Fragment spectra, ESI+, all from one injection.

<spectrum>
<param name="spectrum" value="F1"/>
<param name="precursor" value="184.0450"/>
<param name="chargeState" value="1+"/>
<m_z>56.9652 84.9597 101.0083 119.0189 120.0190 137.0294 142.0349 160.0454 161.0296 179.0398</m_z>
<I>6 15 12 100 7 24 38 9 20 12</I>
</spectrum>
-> Probably not a sample metabolite as such: magnesium adduct ion, MgC6H10NO4+. Confidence 0.63. Retention 0.3 min.

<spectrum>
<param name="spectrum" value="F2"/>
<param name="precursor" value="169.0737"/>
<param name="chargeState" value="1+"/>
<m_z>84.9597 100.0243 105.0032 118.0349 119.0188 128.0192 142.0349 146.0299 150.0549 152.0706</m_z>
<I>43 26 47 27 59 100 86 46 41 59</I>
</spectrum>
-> Tentative composition C6H14KN2O+. Another ion of the same compound would help confirm this. Some main peaks are unassigned, so the spectrum may be mixed. Retention 0.3 min.

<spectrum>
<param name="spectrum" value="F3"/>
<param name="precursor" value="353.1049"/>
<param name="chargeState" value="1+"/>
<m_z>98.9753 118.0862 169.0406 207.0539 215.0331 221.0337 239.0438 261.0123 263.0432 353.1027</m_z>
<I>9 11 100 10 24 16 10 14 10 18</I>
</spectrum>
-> Low-mass fragments fit 118.0862 C5H12NO2+. Formula: undetermined. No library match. Retention 0.3 min.

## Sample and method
Sample origin: Homo sapiens
Mass spectrometer: Q Exactive
Study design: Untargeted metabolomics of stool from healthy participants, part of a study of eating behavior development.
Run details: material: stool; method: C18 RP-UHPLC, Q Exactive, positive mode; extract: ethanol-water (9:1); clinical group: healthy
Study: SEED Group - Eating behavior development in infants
Keywords: Metabolomics
